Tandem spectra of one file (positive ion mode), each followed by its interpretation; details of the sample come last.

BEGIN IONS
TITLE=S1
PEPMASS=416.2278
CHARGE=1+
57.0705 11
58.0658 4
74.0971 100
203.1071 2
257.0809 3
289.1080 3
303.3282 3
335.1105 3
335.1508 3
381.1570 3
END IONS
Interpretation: Ion formula probably C20H34NO8+. The call may need more than this one scan. (p = 0.56). Elutes at 233 s.
Fragment ions: 57.0705 = C4H9+

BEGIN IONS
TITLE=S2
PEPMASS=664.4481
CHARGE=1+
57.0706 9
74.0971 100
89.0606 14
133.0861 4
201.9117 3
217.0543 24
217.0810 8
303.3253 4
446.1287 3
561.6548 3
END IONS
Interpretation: Ion formula probably C30H66NO14+. The call may need more than this one scan. (p = 0.59). Elutes at 234 s.
Fragment ions: 57.0706 = C4H9+; 89.0606 = C4H9O2+; 133.0861 = C6H13O3+

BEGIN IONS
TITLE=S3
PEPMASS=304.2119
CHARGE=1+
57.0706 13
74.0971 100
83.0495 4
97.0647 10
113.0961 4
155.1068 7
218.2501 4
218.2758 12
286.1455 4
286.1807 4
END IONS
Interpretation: Ion formula probably C15H30NO5+. The call may need more than this one scan. (p = 0.65). Elutes at 235 s.
Fragment ions: 57.0706 = C4H9+; 97.0647 = C6H9O+; 155.1068 = C9H15O2+

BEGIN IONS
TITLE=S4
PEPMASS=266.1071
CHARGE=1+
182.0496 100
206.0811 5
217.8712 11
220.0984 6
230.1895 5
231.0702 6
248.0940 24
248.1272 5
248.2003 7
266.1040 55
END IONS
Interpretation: No annotation. Elutes at 236 s.

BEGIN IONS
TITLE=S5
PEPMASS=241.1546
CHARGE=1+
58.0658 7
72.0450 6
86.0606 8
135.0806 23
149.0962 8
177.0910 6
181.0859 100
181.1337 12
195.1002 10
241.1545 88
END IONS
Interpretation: Ion formula probably C12H21N2O3+. (p = 0.65). Elutes at 236 s.
Fragment ions: 58.0658 = C3H8N+; 72.0450 = C3H6NO+; 86.0606 = C4H8NO+; 135.0806 = C9H11O+; 149.0962 = C10H13O+ (C2H8N2O2 lost); 177.0910 = C11H13O2+ (CH8N2O lost); 181.0859 = C10H13O3+ (C2H8N2 lost); 181.1337 = C10H17N2O+ (C2H4O2 lost); 241.1545 = precursor

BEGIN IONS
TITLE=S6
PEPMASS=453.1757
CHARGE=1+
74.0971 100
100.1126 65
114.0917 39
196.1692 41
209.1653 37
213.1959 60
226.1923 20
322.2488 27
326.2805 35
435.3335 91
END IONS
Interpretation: Ion formula probably C22H29O10+. The call may need more than this one scan. Some main peaks are unassigned, so the spectrum may be mixed. Elutes at 238 s.

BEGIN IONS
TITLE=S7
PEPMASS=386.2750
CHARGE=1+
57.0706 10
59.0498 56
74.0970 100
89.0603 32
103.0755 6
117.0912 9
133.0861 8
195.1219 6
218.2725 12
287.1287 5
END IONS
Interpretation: Ion formula probably C17H40NO8+. (p = 0.53). Elutes at 239 s.
Fragment ions: 57.0706 = C4H9+; 59.0498 = C3H7O+; 89.0603 = C4H9O2+; 103.0755 = C5H11O2+; 117.0912 = C6H13O2+; 133.0861 = C6H13O3+

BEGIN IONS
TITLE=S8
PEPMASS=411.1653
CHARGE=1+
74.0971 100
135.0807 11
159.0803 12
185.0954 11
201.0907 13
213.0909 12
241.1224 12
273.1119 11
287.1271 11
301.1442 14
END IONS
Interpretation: Ion C20H27O9+, likely [M+H]+ of C20H26O9; structure open. Elutes at 239 s.

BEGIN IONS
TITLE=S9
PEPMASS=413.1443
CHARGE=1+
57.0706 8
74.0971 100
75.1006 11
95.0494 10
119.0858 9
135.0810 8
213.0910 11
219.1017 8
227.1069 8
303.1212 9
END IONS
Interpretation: The ion is C19H25O10+. A better scan would help confirm this. Some main peaks are unassigned, so the spectrum may be mixed. Elutes at 239 s.

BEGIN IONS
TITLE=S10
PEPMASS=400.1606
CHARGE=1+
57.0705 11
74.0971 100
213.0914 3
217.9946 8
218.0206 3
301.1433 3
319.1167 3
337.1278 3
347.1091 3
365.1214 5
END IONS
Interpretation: Ion formula probably C18H26NO9+. (p = 0.73). Elutes at 240 s.
Fragment ions: 57.0705 = C4H9+; 74.0971 = C4H12N+; 217.9946 = C6H4NO8+

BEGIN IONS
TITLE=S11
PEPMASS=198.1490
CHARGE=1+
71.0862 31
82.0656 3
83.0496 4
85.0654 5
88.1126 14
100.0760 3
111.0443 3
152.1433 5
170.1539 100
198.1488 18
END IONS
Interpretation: [M+H-H2O]+ of C11H21NO3; a weak lead is 6-oxo-6-(pentylamino)hexanoic acid, CCCCCNC(=O)CCCCC(=O)O or something close to it. (p = 0.51). Elutes at 240 s.
Fragment ions: 71.0862 = C5H11+; 85.0654 = C5H9O+; 88.1126 = C5H14N+; 152.1433 = C10H18N+ (CH2O2 lost); 170.1539 = C10H20NO+ (CO lost); 198.1488 = precursor
Structure candidates for C11H21NO3 [M+H-H2O]+, most likely first: 6-oxo-6-(pentylamino)hexanoic acid, CCCCCNC(=O)CCCCC(=O)O: 0.35; 6-(2-methylbutylamino)-6-oxohexanoic acid, CCC(C)CNC(=O)CCCCC(=O)O: 0.16; 6-(3-methylbutylamino)-6-oxohexanoic acid, CC(C)CCNC(=O)CCCCC(=O)O: 0.05; not listed: 0.44

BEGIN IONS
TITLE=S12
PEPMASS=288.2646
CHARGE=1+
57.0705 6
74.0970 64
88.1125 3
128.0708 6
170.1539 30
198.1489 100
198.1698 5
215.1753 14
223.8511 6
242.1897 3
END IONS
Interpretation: By mass alone: 74.0970 C4H12N+, 57.0705 C4H9+. Elutes at 240 s.

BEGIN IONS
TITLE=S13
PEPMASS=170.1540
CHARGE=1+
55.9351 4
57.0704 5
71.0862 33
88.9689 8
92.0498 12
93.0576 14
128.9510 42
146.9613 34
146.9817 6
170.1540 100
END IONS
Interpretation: The ion is C10H20NO+. May be an in-source fragment. Elutes at 241 s.

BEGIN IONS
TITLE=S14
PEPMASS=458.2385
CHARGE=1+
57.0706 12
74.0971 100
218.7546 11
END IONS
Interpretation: By mass alone: 74.0971 C4H12N+. Candidate ion formulas, none certain: C22H36NO9+ 0.38. Elutes at 241 s.

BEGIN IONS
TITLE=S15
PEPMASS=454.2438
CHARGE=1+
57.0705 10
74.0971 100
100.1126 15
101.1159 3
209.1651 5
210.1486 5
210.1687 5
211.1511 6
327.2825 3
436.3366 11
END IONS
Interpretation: By mass alone: 100.1126 C6H14N+, 74.0971 C4H12N+, 57.0705 C4H9+. Elutes at 243 s.

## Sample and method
Source given for the study: environmental samples
Acquired on: Q Exactive
Material: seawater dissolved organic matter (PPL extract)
Method: LC-MS/MS positive mode, Q Exactive
Setting: CTD cast seawater
Project: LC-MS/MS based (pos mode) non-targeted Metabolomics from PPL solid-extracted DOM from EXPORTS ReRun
Tags: dom, EXPORTS, Marine Metabolomics
